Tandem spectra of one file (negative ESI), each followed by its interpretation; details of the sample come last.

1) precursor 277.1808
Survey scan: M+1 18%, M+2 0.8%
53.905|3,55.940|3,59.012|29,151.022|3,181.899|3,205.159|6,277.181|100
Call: Tentative composition C17H25O3-. tR 2.2 min. CE 32.5.

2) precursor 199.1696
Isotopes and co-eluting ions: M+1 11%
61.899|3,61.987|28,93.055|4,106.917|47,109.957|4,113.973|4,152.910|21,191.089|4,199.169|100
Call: Tentative composition C12H23O2-. tR 2.3 min. CE 32.5.

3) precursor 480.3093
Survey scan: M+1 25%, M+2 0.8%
50.004|1,78.958|7,152.995|3,168.042|2,224.070|9,242.081|4,255.233|100 <C16H31O2->,255.260|3,269.944|2,480.311|5 <C23H47NO7P- (precursor)>
Call: Ion C23H47NO7P-, likely [M-H]- of C23H48NO7P; structure open. Likely class: Glycerophospholipids. tR 2.4 min. CE 32.5.
Structure candidates for C23H48NO7P [M-H]-, most likely first: 0.30 CCCCCCCCCCCCCCCC(=O)OCC(O)COP(=O)(O)OCCN(C)C | 0.70 something else

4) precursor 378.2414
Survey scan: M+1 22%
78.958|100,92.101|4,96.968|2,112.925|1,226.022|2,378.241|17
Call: The ion is C18H37NO5P-. Much of the strong signal is not assigned to this ion. tR 2.4 min. CE 32.5.

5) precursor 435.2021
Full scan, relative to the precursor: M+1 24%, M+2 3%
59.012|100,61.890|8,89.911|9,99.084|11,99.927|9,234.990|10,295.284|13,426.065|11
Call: Tentative composition C23H31O8-. This scan alone may not settle the call. Much of the strong signal is not assigned to this ion. tR 2.4 min. CE 32.5.

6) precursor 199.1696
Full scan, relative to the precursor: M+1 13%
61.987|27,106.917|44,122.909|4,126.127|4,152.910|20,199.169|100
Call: Tentative composition C12H23O2-. tR 2.4 min. CE 32.5.

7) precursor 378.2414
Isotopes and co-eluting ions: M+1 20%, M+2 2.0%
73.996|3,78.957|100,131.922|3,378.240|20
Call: The ion is C18H37NO5P-. Much of the strong signal is not assigned to this ion. tR 2.5 min. CE 32.5.

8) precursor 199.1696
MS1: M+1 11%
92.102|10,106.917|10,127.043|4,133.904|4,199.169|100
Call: Tentative composition C12H23O2-. This scan alone may not settle the call. tR 2.6 min. CE 32.5.

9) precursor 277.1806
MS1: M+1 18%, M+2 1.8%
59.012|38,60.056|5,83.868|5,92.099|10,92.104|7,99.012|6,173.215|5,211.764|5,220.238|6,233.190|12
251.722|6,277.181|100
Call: Tentative composition C17H25O3-. tR 2.6 min. CE 32.5.

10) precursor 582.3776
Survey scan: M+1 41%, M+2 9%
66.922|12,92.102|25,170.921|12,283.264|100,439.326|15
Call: The ion is C28H57NO9P-. tR 2.7 min. CE 32.5.

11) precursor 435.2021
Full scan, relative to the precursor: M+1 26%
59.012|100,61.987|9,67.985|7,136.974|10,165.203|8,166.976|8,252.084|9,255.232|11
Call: Tentative composition C23H31O8-. Much of the strong signal is not assigned to this ion. tR 2.7 min. CE 32.5.

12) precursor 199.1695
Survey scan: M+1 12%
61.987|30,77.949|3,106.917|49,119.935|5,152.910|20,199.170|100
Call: Tentative composition C12H23O2-. tR 2.7 min. CE 32.5.

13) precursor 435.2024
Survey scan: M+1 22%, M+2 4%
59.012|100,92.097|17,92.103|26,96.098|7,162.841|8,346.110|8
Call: Tentative composition C23H31O8-. Much of the strong signal is not assigned to this ion. tR 2.8 min. CE 32.5.

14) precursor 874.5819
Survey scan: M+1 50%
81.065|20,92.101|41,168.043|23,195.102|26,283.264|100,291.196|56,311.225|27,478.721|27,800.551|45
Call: Tentative composition C46H85NO12P-. This scan alone may not settle the call. tR 2.8 min. CE 32.5.

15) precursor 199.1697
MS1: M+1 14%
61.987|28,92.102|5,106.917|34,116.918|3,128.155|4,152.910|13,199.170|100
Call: Tentative composition C12H23O2-. tR 2.9 min. CE 32.5.

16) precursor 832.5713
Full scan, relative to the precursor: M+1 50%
59.012|18,67.083|7,78.957|9,195.138|33 <C12H19O2->,239.133|8,255.232|81 <C16H31O2->,277.217|27 <C18H29O2->,295.228|100,380.954|8,430.656|8
758.541|12,787.101|8
Call: Tentatively the lipid PC 34:2;O (C42H80NO9P, [M+CH3COO]-). tR 2.9 min. CE 32.5.

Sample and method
Sample origin: Homo sapiens
Mass spectrometer: Thermo Q Exactive Orbitrap
Sample: material: cultured CD34+-derived reticulocytes; method: lipidomics, negative mode; extract: MeOH:MeCN:H2O (5:3:2)
Title: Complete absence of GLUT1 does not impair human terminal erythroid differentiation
